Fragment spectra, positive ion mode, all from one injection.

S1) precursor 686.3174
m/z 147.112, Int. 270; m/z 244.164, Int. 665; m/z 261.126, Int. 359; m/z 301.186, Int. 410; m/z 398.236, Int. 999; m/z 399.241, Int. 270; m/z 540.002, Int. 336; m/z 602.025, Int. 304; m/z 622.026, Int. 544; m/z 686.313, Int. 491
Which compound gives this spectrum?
Fragments with one fitting formula: 147.112 C6H15N2O2+. No confident formula. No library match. Elutes at 1.0 min.

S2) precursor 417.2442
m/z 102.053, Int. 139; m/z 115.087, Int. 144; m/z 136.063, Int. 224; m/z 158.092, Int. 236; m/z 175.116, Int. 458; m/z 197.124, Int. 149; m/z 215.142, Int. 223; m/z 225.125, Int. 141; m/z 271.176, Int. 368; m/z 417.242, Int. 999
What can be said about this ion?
Ion C17H33N6O6+, likely [M+H]+ of C17H32N6O6; structure open. This scan alone may not settle the call. (p = 0.91). Elutes at 0.7 min.
Peaks: m/z 417.242 C17H33N6O6+ precursor | m/z 271.176 C12H23N4O3+ | m/z 197.124 C5H17N4O4+ | m/z 158.092 C6H12N3O2+ | m/z 136.063 C7H8N2O+•

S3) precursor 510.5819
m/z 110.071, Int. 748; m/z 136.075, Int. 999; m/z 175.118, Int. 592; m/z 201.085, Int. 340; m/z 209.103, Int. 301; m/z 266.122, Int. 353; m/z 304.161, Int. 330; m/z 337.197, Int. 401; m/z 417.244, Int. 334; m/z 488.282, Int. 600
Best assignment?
Fragments with one fitting formula: 110.071 C5H8N3+. Commonly read as 110.071 (histidine immonium), though other structures fit. No confident formula. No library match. Elutes at 3.2 min.

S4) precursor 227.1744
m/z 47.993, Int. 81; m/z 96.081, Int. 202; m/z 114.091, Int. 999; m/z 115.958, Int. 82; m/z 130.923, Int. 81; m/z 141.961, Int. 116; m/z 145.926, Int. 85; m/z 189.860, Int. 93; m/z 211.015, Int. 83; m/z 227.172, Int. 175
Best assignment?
Tentative composition C12H23N2O2+. (p = 0.80). Elutes at 0.9 min.
Peaks: m/z 227.172 C12H23N2O2+ precursor | m/z 114.091 C6H12NO+ | m/z 96.081 C6H10N+

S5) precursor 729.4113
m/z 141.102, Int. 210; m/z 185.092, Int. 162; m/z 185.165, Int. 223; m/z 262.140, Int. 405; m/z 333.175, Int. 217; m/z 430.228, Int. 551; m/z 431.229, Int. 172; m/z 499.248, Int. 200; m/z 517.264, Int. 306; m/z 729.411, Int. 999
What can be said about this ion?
Ion C32H57N8O11+, likely [M+H]+ of C32H56N8O11; structure open. This scan alone may not settle the call. (p = 0.73). Elutes at 0.8 min.
Peaks: m/z 729.411 C32H57N8O11+ precursor | m/z 517.264 C25H41O11+ | m/z 333.175 C13H25N4O6+ | m/z 185.165 C10H21N2O+ | m/z 185.092 C8H13N2O3+ | m/z 141.102 C7H13N2O+
Candidates for C32H56N8O11 [M+H]+, with the chance of each: 0.30 CC(C)CC(NC(=O)C(N)C(C)C)C(=O)NC(CO)C(=O)N1CCCC1C(=O)NC(C)C(=O)NC(CC(=O)O)C(=O)NC(CCCCN)C(=O)O | 0.70 none of these

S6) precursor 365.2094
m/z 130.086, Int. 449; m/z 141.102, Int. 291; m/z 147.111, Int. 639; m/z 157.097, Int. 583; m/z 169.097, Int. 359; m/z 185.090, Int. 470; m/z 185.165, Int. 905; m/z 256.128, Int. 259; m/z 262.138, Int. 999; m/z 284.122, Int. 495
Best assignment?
Fragments with one fitting formula: 141.102 C7H13N2O+, 130.086 C6H12NO2+. No confident formula. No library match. Elutes at 0.6 min.

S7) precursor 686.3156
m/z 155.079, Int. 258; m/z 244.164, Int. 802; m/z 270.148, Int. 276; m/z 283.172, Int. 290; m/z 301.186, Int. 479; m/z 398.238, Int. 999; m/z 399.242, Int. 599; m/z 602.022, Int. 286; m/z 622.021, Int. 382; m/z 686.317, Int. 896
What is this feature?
Ion C29H48N7O10S+, likely [M+H]+ of C29H47N7O10S; structure open. This scan alone may not settle the call. (p = 0.86). Elutes at 2.1 min.
Peaks: m/z 686.317 C29H48N7O10S+ precursor | m/z 301.186 C13H25N4O4+ | m/z 244.164 C11H22N3O3+ | m/z 155.079 C5H9N5O+•
Candidates for C29H47N7O10S [M+H]+, with the chance of each: 0.17 CSCCC(NC(C)=O)C(=O)NC(CC(=O)O)C(=O)N1CCCC1C(=O)NCC(=O)N1CCCC1C(=O)NC(CCCCN)C(=O)O (in silico) | 0.83 none of these

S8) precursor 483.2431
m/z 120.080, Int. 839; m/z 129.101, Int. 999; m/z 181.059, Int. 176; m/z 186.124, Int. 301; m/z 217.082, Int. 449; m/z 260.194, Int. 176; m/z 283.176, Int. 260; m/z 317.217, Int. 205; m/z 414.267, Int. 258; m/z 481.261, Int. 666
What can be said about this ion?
No confident formula. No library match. Elutes at 3.5 min.

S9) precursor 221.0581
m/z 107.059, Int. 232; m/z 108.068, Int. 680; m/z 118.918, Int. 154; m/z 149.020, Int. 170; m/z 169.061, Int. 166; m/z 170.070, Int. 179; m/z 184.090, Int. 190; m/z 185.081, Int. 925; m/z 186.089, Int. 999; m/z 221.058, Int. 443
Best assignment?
Ion C10H10ClN4+, likely [M+H]+ of C10H9ClN4; structure open. This scan alone may not settle the call. (p = 0.82). Elutes at 0.5 min.
Peaks: m/z 221.058 C10H10ClN4+ precursor | m/z 186.089 C10H10N4+• | m/z 185.081 C10H9N4+ | m/z 170.070 C10H8N3+ | m/z 108.068 C6H8N2+• | m/z 107.059 C6H7N2+

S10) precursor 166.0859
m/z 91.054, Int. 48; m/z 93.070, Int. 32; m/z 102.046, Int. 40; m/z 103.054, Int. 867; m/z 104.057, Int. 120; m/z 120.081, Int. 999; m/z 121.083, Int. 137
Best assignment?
[M+H]+ of C9H11NO2; best candidate, uncertain: Phenylalanine, NC(Cc1ccccc1)C(=O)O. (p = 0.66). Elutes at 0.5 min.
Peaks: m/z 103.054 C8H7+ | m/z 91.054 C7H7+
Candidates for C9H11NO2 [M+H]+, with the chance of each: 0.66 Phenylalanine, NC(Cc1ccccc1)C(=O)O | 0.34 none of these

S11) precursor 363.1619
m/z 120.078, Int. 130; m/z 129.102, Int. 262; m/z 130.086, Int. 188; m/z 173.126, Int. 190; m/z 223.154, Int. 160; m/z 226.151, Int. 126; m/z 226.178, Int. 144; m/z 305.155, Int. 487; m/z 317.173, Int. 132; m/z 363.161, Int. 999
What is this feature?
Fragments with one fitting formula: 130.086 C6H12NO2+. No confident formula. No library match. Elutes at 2.7 min.

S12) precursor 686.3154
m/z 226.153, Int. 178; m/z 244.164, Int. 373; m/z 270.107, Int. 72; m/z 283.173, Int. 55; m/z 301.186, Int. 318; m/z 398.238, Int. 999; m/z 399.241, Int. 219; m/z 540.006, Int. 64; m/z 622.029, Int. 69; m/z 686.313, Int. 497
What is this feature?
Ion C29H48N7O10S+, likely [M+H]+ of C29H47N7O10S; structure open. Class: Polypeptides. (p = 0.90). Elutes at 2.3 min.
Peaks: m/z 686.313 C29H48N7O10S+ precursor | m/z 301.186 C13H25N4O4+ | m/z 270.107 C11H16N3O5+ | m/z 244.164 C11H22N3O3+ | m/z 226.153 C9H18N6O+•
Candidates for C29H47N7O10S [M+H]+, with the chance of each: 0.21 CSCCC(NC(C)=O)C(=O)NC(CC(=O)O)C(=O)N1CCCC1C(=O)NCC(=O)N1CCCC1C(=O)NC(CCCCN)C(=O)O (in silico) | 0.79 none of these

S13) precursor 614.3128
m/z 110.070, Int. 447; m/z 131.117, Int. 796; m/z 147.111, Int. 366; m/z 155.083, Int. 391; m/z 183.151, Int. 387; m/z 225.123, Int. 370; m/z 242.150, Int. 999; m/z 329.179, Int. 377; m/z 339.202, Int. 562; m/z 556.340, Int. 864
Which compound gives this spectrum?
No confident formula. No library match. Elutes at 3.3 min.

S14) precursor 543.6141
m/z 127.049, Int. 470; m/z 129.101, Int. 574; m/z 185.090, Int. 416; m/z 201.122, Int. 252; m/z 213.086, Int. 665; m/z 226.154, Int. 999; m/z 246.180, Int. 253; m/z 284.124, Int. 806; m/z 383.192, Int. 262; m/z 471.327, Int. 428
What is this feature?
Fragments with one fitting formula: 127.049 C5H7N2O2+. No confident formula. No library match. Elutes at 3.5 min.

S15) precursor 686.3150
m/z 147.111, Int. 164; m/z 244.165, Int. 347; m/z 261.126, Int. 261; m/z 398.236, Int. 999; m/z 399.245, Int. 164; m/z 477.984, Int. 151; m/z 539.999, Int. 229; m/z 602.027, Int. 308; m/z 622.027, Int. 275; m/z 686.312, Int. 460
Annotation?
Ion C29H48N7O10S+, likely [M+H]+ of C29H47N7O10S; structure open. This scan alone may not settle the call. (p = 0.87). Elutes at 2.1 min.
Peaks: m/z 686.312 C29H48N7O10S+ precursor | m/z 244.165 C11H22N3O3+
Candidates for C29H47N7O10S [M+H]+, with the chance of each: 0.17 CSCCC(NC(C)=O)C(=O)NC(CC(=O)O)C(=O)N1CCCC1C(=O)NCC(=O)N1CCCC1C(=O)NC(CCCCN)C(=O)O (in silico) | 0.83 none of these

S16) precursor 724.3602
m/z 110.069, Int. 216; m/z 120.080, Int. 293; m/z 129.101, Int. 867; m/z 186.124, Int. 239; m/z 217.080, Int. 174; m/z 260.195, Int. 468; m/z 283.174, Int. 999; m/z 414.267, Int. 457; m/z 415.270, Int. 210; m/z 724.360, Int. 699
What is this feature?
No confident formula. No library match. Elutes at 3.5 min.

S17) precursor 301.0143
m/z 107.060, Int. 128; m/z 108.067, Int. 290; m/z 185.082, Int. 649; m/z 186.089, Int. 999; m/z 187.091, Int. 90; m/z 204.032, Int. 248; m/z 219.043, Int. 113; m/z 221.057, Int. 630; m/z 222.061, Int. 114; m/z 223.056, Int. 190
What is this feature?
Precursor loses SO3 to 221.057. No confident formula. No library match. Elutes at 0.7 min.

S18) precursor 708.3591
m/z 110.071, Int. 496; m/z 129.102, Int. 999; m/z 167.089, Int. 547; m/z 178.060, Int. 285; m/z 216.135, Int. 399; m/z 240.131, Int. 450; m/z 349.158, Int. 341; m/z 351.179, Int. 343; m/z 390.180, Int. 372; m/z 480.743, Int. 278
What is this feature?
No confident formula. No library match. Elutes at 2.9 min.

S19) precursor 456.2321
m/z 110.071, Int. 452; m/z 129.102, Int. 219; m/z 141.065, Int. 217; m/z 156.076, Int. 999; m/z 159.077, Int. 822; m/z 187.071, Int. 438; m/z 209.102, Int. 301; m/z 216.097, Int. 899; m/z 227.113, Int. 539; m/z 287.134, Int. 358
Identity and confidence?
Fragments with one fitting formula: 156.076 C6H10N3O2+, 141.065 C6H9N2O2+, 110.071 C5H8N3+. Commonly read as 110.071 (histidine immonium), though other structures fit. Formula candidates: C21H34N3O8+, score 0.19. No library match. Elutes at 3.1 min.

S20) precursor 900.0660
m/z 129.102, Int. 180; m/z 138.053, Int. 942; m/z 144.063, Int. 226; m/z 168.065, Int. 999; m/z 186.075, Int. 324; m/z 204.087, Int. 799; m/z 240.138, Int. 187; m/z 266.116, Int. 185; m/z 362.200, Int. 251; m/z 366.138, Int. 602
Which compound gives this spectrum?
No confident formula. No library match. Elutes at 2.5 min.

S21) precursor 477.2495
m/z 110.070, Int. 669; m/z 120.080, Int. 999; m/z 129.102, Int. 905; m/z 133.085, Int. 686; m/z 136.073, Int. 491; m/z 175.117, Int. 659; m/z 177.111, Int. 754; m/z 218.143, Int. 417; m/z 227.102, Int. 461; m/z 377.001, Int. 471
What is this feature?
Fragments with one fitting formula: 110.070 C5H8N3+. Commonly read as 110.070 (histidine immonium), though other structures fit. No confident formula. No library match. Elutes at 3.4 min.

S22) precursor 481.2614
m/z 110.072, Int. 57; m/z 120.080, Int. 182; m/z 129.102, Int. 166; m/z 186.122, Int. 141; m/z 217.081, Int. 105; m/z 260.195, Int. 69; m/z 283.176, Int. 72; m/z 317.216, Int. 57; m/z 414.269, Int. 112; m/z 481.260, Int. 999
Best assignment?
No confident formula. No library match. Elutes at 3.5 min.

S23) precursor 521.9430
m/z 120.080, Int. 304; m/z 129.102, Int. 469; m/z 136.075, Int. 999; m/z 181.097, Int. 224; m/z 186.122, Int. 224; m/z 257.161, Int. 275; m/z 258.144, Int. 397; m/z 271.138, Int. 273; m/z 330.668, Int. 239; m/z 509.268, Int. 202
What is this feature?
No confident formula. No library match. Elutes at 3.4 min.

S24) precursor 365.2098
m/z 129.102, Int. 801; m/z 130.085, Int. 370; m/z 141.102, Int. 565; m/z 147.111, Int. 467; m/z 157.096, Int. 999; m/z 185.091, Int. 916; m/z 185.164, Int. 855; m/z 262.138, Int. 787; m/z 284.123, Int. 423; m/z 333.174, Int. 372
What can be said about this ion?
No confident formula. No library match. Elutes at 0.6 min.

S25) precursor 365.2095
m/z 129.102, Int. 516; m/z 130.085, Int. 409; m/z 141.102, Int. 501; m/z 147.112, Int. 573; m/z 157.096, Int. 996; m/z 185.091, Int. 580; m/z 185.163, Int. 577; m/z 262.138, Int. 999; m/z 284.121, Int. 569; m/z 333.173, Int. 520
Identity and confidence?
Fragments with one fitting formula: 147.112 C6H15N2O2+. No confident formula. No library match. Elutes at 0.9 min.

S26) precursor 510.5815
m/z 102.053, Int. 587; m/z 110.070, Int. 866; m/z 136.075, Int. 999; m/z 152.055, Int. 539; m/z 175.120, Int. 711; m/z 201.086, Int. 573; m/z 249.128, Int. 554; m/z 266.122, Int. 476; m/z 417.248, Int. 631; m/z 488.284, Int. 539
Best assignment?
Fragments with one fitting formula: 136.075 C8H10NO+. Commonly read as 136.075 (tyrosine immonium), though other structures fit. No confident formula. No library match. Elutes at 3.0 min.

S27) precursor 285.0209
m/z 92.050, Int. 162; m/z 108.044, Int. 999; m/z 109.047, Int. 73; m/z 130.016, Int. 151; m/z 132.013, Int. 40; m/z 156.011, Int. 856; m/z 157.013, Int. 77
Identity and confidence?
[M+H]+ of C10H9ClN4O2S, probably Sulfachloropyridazine, Nc1ccc(S(=O)(=O)Nc2ccc(Cl)nn2)cc1. Class: Benzene and substituted derivatives. (p = 0.78). Elutes at 3.6 min.
Peaks: m/z 156.011 C6H6NO2S+ (*S(=O)(=O)c1ccc(N)cc1) | m/z 130.016 C4H5ClN3+ (*Nc1ccc(Cl)nn1) | m/z 108.044 C6H6NO+ | m/z 92.050 C6H6N+ (*c1ccc(N)cc1)
Candidates for C10H9ClN4O2S [M+H]+, with the chance of each: 0.78 Sulfachloropyridazine, Nc1ccc(S(=O)(=O)Nc2ccc(Cl)nn2)cc1 | 0.04 Sulfaclozine, Nc1ccc(S(=O)(=O)Nc2cncc(Cl)n2)cc1 | 0.18 none of these

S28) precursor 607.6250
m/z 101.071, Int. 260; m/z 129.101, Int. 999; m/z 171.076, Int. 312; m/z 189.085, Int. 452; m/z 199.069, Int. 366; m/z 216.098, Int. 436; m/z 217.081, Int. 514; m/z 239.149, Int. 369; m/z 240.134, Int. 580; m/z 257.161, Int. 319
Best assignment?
Fragments with one fitting formula: 171.076 C7H11N2O3+, 101.071 C4H9N2O+. No confident formula. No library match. Elutes at 2.9 min.

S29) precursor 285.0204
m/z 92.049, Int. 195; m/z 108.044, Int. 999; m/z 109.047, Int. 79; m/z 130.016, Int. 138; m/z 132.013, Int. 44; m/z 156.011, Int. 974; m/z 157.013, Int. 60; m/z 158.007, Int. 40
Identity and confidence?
[M+H]+ of C10H9ClN4O2S, probably Sulfachloropyridazine, Nc1ccc(S(=O)(=O)Nc2ccc(Cl)nn2)cc1. Class: Benzene and substituted derivatives. (p = 0.78). Elutes at 3.4 min.
Peaks: m/z 156.011 C6H6NO2S+ (*S(=O)(=O)c1ccc(N)cc1) | m/z 130.016 C4H5ClN3+ (*Nc1ccc(Cl)nn1) | m/z 108.044 C6H6NO+ | m/z 92.049 C6H6N+ (*c1ccc(N)cc1)
Candidates for C10H9ClN4O2S [M+H]+, with the chance of each: 0.78 Sulfachloropyridazine, Nc1ccc(S(=O)(=O)Nc2ccc(Cl)nn2)cc1 | 0.04 Sulfaclozine, Nc1ccc(S(=O)(=O)Nc2cncc(Cl)n2)cc1 | 0.18 none of these

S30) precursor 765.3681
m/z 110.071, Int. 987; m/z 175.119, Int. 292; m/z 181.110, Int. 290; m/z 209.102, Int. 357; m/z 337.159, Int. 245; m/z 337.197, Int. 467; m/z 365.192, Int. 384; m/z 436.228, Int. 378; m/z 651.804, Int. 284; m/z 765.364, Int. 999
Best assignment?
Fragments with one fitting formula: 110.071 C5H8N3+. Commonly read as 110.071 (histidine immonium), though other structures fit. No confident formula. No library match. Elutes at 3.2 min.

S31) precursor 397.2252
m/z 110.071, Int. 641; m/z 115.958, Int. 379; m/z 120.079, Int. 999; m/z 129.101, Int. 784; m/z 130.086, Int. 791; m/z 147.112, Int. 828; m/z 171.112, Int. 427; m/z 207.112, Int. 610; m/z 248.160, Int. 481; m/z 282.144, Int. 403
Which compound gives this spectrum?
Fragments with one fitting formula: 147.112 C6H15N2O2+, 130.086 C6H12NO2+. No confident formula. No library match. Elutes at 3.5 min.

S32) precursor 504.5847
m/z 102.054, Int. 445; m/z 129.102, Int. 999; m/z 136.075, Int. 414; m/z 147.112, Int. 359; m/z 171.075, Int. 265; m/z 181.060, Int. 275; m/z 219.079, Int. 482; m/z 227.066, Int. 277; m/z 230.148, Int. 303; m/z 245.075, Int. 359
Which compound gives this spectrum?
Fragments with one fitting formula: 171.075 C7H11N2O3+, 147.112 C6H15N2O2+, 102.054 C4H8NO2+. No confident formula. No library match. Elutes at 3.6 min.

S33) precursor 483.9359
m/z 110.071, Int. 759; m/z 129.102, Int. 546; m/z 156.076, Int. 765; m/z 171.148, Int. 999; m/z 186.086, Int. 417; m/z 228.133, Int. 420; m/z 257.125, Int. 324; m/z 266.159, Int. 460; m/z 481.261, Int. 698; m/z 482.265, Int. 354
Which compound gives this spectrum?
Fragments with one fitting formula: 156.076 C6H10N3O2+. No confident formula. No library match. Elutes at 3.4 min.

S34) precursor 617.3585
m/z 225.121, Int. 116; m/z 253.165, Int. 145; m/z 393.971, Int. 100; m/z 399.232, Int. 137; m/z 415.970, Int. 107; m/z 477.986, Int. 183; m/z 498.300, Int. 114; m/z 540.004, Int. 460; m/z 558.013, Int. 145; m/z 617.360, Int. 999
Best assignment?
Ion C26H49N8O9+, likely [M+H]+ of C26H48N8O9; structure open. (p = 0.76). Elutes at 3.1 min.
Peaks: m/z 617.360 C26H49N8O9+ precursor | m/z 498.300 C22H40N7O6+

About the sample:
Species: Homo sapiens
Instrument: maXis
Method: aqueous extract, maXis
Material: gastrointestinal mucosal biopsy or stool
Study: Human dataset
